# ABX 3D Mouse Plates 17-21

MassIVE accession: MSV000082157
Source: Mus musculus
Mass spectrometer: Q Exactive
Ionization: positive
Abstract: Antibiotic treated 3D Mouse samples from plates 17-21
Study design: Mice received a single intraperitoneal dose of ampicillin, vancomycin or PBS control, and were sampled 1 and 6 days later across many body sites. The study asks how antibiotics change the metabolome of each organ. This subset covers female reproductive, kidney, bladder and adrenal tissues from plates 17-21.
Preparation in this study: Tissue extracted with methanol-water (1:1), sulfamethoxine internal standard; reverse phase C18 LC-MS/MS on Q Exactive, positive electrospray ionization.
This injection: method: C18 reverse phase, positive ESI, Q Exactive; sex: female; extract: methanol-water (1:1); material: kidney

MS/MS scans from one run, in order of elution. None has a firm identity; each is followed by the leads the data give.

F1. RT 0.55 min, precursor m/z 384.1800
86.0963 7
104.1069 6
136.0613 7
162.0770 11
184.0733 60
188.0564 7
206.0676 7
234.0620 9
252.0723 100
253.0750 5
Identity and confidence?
Tentative composition C15H31NO8P+.

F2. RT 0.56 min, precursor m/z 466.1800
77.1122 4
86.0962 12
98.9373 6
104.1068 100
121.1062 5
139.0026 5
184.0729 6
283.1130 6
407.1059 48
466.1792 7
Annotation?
Tentatively the lipid LPC 9:1;O3 (C17H34NO10P, [M+Na]+). (p = 0.80).
Annotated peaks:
  466.1792 = C17H34NNaO10P+ precursor
  104.1068 = C5H14NO+
  86.0962 = C5H12N+

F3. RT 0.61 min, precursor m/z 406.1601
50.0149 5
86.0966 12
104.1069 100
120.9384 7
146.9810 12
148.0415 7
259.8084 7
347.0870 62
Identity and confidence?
Tentatively the lipid LPC 7:1;O (C15H30NO8P, [M+Na]+). (p = 0.86).
Annotated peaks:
  347.0870 = C12H21NaO8P+ (C3H9N lost)
  146.9810 = C2H5NaO4P+
  104.1069 = C5H14NO+
  86.0966 = C5H12N+

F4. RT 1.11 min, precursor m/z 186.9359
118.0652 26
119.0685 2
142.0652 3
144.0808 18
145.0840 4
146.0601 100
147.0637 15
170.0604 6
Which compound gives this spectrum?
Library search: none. Formula: undetermined.

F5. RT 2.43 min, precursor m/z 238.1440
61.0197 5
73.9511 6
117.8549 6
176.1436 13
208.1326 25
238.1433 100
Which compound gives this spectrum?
Tentative composition C13H20NO3+. (p = 0.64).
Annotated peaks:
  238.1433 = C13H20NO3+ precursor
  208.1326 = C12H18NO2+ (CH2O lost)
  176.1436 = C12H18N+ (CH2O3 lost)

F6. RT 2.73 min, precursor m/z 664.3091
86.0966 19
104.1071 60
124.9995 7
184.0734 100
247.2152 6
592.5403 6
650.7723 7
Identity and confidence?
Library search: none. Formula candidates: C35H47NNaO10+ (score 0.32, explains 77%). Low-mass fragments fit 104.1071 C5H14NO+, 86.0966 C5H12N+. Possible markers: 104.1071 (choline).

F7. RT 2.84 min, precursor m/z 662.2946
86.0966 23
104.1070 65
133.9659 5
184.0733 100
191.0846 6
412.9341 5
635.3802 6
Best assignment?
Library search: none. Formula: undetermined. Low-mass fragments fit 104.1070 C5H14NO+, 86.0966 C5H12N+. Possible markers: 104.1070 (choline).

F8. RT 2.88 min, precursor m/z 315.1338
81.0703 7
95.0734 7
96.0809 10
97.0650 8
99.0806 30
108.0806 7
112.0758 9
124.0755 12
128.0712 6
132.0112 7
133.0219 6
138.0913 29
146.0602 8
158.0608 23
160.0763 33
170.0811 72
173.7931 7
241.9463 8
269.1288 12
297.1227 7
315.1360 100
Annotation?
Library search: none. Formula: undetermined. Precursor loses CH2O2 to 269.1288. Low-mass fragments fit 170.0811 C8H12NO3+, 138.0913 C8H12NO+, 124.0755 C7H10NO+, 112.0758 C6H10NO+, 108.0806 C7H10N+, 99.0806 C6H11O+, 97.0650 C6H9O+, 96.0809 C6H10N+, 81.0703 C6H9+.

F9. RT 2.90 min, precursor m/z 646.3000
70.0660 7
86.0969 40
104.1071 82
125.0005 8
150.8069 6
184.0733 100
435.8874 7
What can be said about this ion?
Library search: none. Formula candidates: C37H44NO9+ (score 0.21, explains 70%). Low-mass fragments fit 104.1071 C5H14NO+, 86.0969 C5H12N+. Possible markers: 104.1071 (choline).

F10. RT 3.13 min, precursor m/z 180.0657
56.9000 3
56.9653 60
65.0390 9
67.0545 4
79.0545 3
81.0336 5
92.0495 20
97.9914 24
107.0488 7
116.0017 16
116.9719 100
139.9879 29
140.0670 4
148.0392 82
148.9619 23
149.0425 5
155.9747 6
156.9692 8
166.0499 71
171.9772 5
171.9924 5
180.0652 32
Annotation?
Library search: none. Formula: undetermined. Precursor loses CH4O to 148.0392. Low-mass fragments fit 107.0488 C7H7O+, 92.0495 C6H6N+, 81.0336 C5H5O+, 65.0390 C5H5+.

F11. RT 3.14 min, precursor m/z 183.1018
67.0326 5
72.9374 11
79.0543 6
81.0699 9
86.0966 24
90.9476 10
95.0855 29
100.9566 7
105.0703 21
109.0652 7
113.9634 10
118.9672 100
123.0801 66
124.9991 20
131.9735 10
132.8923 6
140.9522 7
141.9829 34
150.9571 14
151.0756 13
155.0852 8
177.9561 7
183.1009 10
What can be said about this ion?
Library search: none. Formula: undetermined. Precursor loses CH4O to 151.0756, C2H4O2 to 123.0801. Low-mass fragments fit 151.0756 C9H11O2+, 123.0801 C8H11O+, 109.0652 C7H9O+, 105.0703 C8H9+, 95.0855 C7H11+, 81.0699 C6H9+, 79.0543 C6H7+.

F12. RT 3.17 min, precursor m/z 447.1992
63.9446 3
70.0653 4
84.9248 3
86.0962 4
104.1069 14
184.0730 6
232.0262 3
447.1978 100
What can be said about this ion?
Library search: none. Formula: undetermined. Low-mass fragments fit 104.1069 C5H14NO+, 86.0962 C5H12N+, 70.0653 C4H8N+. Possible markers: 104.1069 (choline), 70.0653 (proline immonium).

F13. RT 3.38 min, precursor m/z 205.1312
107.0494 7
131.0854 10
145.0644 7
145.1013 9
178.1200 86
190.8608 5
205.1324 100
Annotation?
Tentative composition C10H18N2NaO+. (p = 0.73).
Annotated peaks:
  205.1324 = C10H18N2NaO+ precursor
  178.1200 = C9H17NNaO+ (HCN lost)
  131.0854 = C10H11+ (H7N2NaO lost)
  107.0494 = C7H7O+ (C3H11N2Na lost)

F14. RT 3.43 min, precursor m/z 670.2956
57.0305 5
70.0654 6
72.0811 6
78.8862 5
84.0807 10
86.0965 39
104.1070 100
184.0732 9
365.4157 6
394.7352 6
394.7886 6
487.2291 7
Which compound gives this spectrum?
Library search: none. Formula candidates: C46H40NO4+ (score 0.11, explains 72%). Low-mass fragments fit 104.1070 C5H14NO+, 86.0965 C5H12N+, 84.0807 C5H10N+, 72.0811 C4H10N+, 70.0654 C4H8N+. Possible markers: 104.1070 (choline).

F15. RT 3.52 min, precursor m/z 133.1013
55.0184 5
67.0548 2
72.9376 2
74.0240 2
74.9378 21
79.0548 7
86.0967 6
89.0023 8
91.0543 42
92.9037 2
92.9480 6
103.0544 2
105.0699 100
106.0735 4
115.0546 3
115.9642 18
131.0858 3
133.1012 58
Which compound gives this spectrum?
Tentative composition C10H13+. Possibly formed in the source. (p = 0.90).
Annotated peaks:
  133.1012 = C10H13+ precursor
  105.0699 = C8H9+ (C2H4 lost)
  91.0543 = C7H7+ (C3H6 lost)
  79.0548 = C6H7+ (C4H6 lost)
